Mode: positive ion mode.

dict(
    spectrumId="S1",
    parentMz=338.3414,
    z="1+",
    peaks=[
    (81.070,53,"C6H9+"),
    (83.086,83,"C6H11+"),
    (95.086,51,"C7H11+"),
    (97.102,78,"C7H13+"),
    (121.101,38,"C9H13+"),
    (135.117,46,"C10H15+"),
    (149.133,36,"C11H17+"),
    (303.305,41,"C22H39+"),
    (321.315,45),
    (338.342,100,"precursor")
]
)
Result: Ion C22H44NO+, likely [M+H]+ of C22H43NO; structure open. Retention 12.4 min.

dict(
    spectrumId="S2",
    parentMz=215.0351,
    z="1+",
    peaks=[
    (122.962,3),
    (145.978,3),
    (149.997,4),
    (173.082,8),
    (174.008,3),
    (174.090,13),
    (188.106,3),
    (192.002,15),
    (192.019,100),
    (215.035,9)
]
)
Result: Probably not a sample metabolite as such: iron adduct ion, FeC6H13N3O2+. Retention 12.5 min.

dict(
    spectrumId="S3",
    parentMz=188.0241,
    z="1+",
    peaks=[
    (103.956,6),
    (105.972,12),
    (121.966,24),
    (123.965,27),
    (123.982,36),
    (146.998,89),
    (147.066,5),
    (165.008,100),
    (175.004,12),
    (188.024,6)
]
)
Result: Probably not a sample metabolite as such: iron adduct ion, FeC5H12N2O2+. Retention 12.6 min.

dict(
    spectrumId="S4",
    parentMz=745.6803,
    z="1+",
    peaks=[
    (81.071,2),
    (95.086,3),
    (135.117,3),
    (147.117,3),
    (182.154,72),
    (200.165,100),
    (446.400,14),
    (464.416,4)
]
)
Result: Formula candidates: C47H89N2O4+, score 0.41. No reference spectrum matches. Retention 12.6 min.

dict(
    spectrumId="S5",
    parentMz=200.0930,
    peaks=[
    (109.040,14),
    (118.040,27,"C6H4N3+"),
    (132.056,13,"C7H6N3+"),
    (133.063,22,"C7H7N3+•"),
    (136.051,37),
    (158.998,16),
    (159.067,34,"C8H7N4+"),
    (160.074,72,"C8H8N4+•"),
    (177.008,100),
    (200.093,54,"precursor")
]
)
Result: The ion is C10H10N5+. A better scan would help confirm this. Retention 12.6 min.

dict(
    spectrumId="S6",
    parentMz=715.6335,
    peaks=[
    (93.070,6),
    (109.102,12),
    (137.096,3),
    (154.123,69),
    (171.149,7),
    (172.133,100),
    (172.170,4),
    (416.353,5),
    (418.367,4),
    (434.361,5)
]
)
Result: Low-mass fragments fit 172.133 C9H18NO2+, 154.123 C9H16NO+, 109.102 C8H13+, 93.070 C7H9+. Formula candidates: C45H83N2O4+, score 0.30. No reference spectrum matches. Retention 12.7 min.

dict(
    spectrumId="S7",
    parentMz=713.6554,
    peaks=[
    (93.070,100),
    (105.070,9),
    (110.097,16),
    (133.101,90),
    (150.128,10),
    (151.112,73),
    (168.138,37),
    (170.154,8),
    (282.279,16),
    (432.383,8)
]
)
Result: Formula candidates: C46H85N2O3+, score 0.74. If right, neutral C46H84N2O3, [M+H]+. If C46H85N2O3+: fragments: 170.154 C10H20NO+, 168.138 C10H18NO+, 151.112 C10H15O+, 150.128 C10H16N+, 133.101 C10H13+, 110.097 C7H12N+, 105.070 C8H9+, 93.070 C7H9+. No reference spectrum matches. Retention 12.7 min.

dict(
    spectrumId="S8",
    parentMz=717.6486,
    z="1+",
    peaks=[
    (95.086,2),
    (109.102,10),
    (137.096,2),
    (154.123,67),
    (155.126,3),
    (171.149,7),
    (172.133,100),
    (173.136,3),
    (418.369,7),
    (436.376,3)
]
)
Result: Low-mass fragments fit 154.123 C9H16NO+, 109.102 C8H13+. No formula scored well. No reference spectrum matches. Retention 12.7 min.

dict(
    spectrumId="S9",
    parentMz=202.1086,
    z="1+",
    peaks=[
    (79.030,10,"C4H3N2+"),
    (93.045,10,"C5H5N2+"),
    (120.056,18,"C6H6N3+"),
    (161.013,11),
    (161.082,100,"C8H9N4+"),
    (178.988,19),
    (179.007,28),
    (179.024,11),
    (179.093,14),
    (202.109,36,"precursor")
]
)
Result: Best ion formula, uncertain: C10H12N5+. Retention 12.7 min.

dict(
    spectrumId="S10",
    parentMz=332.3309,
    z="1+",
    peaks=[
    (91.055,56,"C7H7+"),
    (240.268,33,"C16H34N+"),
    (332.331,100,"precursor")
]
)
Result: [M]+ of C23H42N: Benzyl-dimethyl-tetradecylammonium, CCCCCCCCCCCCCC[N+](C)(C)Cc1ccccc1, or an isomer much like it. Retention 12.8 min.
Ranked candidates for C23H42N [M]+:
  0.97 Benzyl-dimethyl-tetradecylammonium, CCCCCCCCCCCCCC[N+](C)(C)Cc1ccccc1
  0.03 something else

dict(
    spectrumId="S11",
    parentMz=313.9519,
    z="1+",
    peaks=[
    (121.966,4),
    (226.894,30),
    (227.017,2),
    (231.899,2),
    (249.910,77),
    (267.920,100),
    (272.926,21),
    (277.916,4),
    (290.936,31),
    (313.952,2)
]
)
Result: Reads as inorganic or metal-containing ion. Retention 12.8 min.

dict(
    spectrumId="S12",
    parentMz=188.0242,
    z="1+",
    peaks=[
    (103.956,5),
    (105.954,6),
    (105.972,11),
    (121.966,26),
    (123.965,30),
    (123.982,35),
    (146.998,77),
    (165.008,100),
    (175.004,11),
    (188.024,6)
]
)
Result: Probably not a sample metabolite as such: iron adduct ion, FeC5H12N2O2+. Retention 12.9 min.

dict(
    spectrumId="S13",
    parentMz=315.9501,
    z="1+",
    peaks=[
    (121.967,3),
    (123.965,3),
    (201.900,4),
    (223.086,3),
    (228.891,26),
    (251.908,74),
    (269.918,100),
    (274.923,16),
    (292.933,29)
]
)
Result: Reads as inorganic or metal-containing ion. Retention 13.0 min.

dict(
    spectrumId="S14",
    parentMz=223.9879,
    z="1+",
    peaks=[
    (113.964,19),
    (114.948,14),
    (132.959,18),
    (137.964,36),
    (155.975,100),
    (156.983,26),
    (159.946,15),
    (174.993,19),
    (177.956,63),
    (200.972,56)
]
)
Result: Reads as inorganic or metal-containing ion. Retention 13.1 min.

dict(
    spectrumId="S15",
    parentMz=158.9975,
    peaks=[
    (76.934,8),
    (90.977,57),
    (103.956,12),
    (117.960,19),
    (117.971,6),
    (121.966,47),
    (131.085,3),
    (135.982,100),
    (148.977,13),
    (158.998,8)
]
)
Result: Reads as inorganic or metal-containing ion. Retention 13.1 min.

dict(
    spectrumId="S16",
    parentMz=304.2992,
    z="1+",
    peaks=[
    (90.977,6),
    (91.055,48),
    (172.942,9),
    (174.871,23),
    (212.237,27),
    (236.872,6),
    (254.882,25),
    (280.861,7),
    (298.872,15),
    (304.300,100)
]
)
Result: The ion is C21H38N+. A better scan would help confirm this. Retention 13.1 min.

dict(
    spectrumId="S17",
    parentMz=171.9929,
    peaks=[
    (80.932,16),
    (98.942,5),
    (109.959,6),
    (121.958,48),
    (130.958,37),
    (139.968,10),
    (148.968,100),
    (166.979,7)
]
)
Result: Reads as inorganic or metal-containing ion. Retention 13.1 min.

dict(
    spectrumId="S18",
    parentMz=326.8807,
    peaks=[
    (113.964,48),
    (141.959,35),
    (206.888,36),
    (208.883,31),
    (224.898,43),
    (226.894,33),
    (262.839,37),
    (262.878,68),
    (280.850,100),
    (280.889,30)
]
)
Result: Reads as inorganic or metal-containing ion. Retention 13.1 min.

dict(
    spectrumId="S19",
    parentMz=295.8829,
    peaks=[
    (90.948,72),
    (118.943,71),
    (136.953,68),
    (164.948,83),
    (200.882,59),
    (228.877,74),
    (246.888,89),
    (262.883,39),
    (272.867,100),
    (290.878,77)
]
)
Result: Reads as inorganic or metal-containing ion. Retention 13.1 min.

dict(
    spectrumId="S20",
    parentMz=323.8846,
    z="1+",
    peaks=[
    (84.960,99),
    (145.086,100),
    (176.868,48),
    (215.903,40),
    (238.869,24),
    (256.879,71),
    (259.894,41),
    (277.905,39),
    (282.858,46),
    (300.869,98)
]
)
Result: Reads as inorganic or metal-containing ion. Retention 13.1 min.

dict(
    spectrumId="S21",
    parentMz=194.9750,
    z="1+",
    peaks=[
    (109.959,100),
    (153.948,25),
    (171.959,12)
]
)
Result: Reads as inorganic or metal-containing ion. Retention 13.1 min.

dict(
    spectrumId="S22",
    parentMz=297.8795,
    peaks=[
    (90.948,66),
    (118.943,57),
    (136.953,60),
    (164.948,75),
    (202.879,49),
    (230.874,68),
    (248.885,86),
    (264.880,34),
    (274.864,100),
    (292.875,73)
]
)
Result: Reads as inorganic or metal-containing ion. Retention 13.1 min.

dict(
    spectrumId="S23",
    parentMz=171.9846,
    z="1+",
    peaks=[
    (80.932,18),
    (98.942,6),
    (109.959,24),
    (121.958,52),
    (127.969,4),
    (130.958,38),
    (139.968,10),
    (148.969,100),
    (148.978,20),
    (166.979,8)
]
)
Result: Reads as inorganic or metal-containing ion. Retention 13.1 min.

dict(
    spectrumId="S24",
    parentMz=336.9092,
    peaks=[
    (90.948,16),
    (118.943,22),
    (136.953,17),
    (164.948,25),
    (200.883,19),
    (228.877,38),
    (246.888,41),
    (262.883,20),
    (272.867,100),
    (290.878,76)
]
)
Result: Reads as inorganic or metal-containing ion. Retention 13.1 min.

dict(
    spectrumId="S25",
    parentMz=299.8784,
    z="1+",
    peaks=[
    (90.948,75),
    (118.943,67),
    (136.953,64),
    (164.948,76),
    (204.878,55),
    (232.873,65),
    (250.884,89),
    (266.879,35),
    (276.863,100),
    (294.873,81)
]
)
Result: Reads as inorganic or metal-containing ion. Retention 13.1 min.

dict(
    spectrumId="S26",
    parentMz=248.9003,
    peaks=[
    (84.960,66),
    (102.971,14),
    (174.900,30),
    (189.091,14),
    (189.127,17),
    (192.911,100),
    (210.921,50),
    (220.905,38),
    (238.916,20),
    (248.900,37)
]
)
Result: Reads as inorganic or metal-containing ion. Retention 13.2 min.

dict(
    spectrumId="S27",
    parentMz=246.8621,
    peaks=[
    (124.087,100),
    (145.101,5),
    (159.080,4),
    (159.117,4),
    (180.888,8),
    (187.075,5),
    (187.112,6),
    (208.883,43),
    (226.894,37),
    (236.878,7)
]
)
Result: Reads as inorganic or metal-containing ion. Retention 13.2 min.

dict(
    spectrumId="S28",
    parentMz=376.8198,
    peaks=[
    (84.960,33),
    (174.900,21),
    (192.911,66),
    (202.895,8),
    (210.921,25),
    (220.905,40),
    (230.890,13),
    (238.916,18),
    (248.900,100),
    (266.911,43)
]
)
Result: Reads as inorganic or metal-containing ion. Retention 13.2 min.

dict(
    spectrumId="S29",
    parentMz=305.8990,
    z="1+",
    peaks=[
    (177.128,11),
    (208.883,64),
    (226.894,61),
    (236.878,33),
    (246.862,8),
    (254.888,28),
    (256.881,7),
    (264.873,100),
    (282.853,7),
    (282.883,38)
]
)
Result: Reads as inorganic or metal-containing ion. Retention 13.2 min.

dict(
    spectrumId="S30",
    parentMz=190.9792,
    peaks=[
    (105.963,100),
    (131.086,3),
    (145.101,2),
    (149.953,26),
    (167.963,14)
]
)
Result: Reads as inorganic or metal-containing ion. Retention 13.2 min.

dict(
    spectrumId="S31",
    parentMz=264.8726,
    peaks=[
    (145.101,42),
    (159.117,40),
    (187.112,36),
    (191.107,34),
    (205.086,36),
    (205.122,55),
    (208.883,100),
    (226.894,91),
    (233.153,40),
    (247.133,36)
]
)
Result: Reads as inorganic or metal-containing ion. A better scan would help confirm this. Retention 13.2 min.

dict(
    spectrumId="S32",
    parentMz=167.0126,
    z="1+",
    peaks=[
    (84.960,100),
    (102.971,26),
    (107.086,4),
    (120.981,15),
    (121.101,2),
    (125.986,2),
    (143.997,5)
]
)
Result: Reads as inorganic or metal-containing ion. Retention 13.3 min.

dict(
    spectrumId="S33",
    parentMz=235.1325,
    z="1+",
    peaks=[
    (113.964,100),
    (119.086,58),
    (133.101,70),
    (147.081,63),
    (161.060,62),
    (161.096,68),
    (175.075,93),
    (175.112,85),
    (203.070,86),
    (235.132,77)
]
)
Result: Neutral losses: C2H4O2 to 175.112. Low-mass fragments fit 147.081 C10H11O+, 133.101 C10H13+, 119.086 C9H11+. No formula scored well. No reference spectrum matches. Retention 13.3 min.

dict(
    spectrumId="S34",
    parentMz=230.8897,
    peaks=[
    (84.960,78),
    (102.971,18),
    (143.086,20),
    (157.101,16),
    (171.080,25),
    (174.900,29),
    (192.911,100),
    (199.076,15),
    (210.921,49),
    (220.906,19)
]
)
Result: Reads as inorganic or metal-containing ion. A better scan would help confirm this. Retention 13.3 min.

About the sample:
Source given for the study: environmental samples
MS platform: Q Exactive
Preparation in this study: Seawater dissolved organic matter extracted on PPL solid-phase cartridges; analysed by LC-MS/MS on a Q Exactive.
Sample: setting: coastal survey (MBHUI); extract: PPL solid phase extraction; material: seawater dissolved organic matter (PPL extract)
Dataset: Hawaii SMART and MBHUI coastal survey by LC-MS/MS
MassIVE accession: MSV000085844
